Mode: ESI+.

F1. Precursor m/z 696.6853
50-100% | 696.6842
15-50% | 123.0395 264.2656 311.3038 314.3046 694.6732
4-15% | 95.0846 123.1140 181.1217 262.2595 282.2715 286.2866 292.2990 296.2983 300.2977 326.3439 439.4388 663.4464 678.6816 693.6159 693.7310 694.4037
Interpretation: Ion formula probably C44H90NO4+. Observed at 13.6 min.

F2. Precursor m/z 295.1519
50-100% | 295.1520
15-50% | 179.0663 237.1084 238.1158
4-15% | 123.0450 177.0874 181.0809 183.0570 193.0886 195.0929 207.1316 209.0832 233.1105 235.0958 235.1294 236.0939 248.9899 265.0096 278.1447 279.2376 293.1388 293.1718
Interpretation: Ion formula probably C14H24NaO5+. This scan alone may not settle the call. Observed at 13.7 min.

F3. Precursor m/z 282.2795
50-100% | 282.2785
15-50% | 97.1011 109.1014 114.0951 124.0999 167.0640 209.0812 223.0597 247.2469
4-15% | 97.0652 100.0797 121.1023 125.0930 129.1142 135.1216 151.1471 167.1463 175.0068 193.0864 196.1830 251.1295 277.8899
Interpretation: Ion formula probably C18H36NO+. Observed at 13.7 min.

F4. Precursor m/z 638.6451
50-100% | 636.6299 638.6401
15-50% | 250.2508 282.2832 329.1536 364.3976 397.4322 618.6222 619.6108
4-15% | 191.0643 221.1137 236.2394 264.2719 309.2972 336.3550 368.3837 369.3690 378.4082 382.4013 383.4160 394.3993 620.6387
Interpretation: Ion formula probably C41H84NO3+. Observed at 13.7 min.

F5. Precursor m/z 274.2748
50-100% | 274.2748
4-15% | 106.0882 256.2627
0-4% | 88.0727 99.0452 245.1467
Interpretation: [M+H]+ of C16H35NO2; a weak lead is Lauryldiethanolamine, CCCCCCCCCCCCN(CCO)CCO or something close to it. Observed at 13.8 min.

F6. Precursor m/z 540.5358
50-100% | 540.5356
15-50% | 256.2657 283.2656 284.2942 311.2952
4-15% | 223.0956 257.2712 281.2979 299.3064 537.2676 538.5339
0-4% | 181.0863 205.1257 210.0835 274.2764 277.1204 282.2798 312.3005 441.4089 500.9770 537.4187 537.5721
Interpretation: Ion formula probably C34H70NO3+. Observed at 13.8 min.

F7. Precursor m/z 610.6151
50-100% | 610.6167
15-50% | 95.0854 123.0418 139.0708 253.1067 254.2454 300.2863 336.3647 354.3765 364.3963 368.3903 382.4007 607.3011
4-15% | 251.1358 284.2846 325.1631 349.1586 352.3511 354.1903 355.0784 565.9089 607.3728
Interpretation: Ion formula probably C39H80NO3+. This scan alone may not settle the call. Observed at 13.8 min.

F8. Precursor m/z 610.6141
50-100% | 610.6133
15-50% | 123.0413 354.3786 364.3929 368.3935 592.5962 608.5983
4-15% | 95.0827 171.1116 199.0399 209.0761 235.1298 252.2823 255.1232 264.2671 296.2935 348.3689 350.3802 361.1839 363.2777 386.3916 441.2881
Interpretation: Ion formula probably C39H80NO3+. Observed at 13.8 min.

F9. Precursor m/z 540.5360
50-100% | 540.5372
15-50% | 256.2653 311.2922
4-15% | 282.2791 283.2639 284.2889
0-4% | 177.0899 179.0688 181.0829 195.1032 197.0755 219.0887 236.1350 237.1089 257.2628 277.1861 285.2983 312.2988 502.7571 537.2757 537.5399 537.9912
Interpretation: Ion formula probably C34H70NO3+. This scan alone may not settle the call. Observed at 13.7 min.

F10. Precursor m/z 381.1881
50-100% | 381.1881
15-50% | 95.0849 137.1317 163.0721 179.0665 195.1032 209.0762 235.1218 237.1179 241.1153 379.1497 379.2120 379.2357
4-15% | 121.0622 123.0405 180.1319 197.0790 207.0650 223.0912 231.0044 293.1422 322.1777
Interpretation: Ion formula probably C18H30NaO7+. The call may need more than this one scan. Observed at 13.8 min.

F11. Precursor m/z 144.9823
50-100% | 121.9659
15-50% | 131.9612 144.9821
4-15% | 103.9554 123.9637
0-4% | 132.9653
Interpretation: Ion formula probably C5H2N2NaS+. The call may need more than this one scan. Some main peaks are unassigned, so the spectrum may be mixed. Observed at 13.7 min.

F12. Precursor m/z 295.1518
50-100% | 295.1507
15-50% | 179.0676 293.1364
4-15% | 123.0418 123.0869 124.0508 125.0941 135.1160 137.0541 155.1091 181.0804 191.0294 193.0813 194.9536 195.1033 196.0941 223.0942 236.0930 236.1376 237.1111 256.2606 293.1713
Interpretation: Ion formula probably C14H24NaO5+. This scan alone may not settle the call. Observed at 13.7 min.

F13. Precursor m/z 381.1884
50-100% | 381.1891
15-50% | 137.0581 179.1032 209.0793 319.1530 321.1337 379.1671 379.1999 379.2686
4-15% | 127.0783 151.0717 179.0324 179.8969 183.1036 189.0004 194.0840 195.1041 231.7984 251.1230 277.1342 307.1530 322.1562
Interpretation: Ion formula probably C20H29O7+. This scan alone may not settle the call. Some main peaks are unassigned, so the spectrum may be mixed. Observed at 13.6 min.

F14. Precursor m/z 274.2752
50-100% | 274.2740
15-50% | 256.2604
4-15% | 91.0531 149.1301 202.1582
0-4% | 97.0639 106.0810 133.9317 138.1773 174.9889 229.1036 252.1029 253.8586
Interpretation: Ion formula probably C16H36NO2+. This scan alone may not settle the call. Observed at 13.6 min.

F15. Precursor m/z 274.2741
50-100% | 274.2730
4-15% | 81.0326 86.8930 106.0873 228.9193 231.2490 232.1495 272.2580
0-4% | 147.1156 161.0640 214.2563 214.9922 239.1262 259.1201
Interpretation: Ion formula probably C16H36NO2+. Observed at 13.6 min.

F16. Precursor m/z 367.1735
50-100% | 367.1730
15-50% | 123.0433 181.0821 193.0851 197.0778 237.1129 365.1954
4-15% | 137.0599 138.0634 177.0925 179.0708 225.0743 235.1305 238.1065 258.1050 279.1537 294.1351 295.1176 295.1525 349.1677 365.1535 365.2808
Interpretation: Ion formula probably C19H27O7+. This scan alone may not settle the call. Observed at 13.7 min.

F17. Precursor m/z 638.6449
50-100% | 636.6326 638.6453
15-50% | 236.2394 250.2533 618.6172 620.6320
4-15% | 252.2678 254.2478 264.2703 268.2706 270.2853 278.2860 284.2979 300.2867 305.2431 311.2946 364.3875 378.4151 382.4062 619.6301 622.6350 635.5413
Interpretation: Ion formula probably C41H84NO3+. Observed at 13.6 min.

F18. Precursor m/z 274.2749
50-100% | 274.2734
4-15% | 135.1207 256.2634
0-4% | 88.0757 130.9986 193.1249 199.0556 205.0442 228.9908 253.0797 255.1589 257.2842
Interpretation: Ion formula C16H36NO2+; adduct and structure open. Observed at 13.7 min.

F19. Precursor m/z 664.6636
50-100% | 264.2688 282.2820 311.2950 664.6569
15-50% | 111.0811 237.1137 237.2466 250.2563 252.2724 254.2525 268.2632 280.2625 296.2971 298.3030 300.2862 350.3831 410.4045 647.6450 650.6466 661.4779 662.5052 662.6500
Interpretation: Ion formula probably C43H86NO3+. This scan alone may not settle the call. Observed at 13.6 min.

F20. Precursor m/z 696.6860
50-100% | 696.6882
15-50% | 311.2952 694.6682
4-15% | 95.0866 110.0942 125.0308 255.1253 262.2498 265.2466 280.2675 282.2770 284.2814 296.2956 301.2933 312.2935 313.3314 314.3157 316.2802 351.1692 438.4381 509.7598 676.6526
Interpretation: Ion formula probably C44H90NO4+. Observed at 13.6 min.

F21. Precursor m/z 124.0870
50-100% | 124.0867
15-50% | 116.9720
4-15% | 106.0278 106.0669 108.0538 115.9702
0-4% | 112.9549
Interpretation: Ion formula C6H10N3+; adduct and structure open. This scan alone may not settle the call. Observed at 13.8 min.

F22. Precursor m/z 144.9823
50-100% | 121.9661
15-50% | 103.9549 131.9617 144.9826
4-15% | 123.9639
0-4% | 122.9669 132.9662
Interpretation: Reads as inorganic or metal-containing ion. This scan alone may not settle the call. Observed at 13.7 min.

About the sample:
MS platform: maXis 4G
Run type: blank
Method: maXis 4G LC-MS
Study: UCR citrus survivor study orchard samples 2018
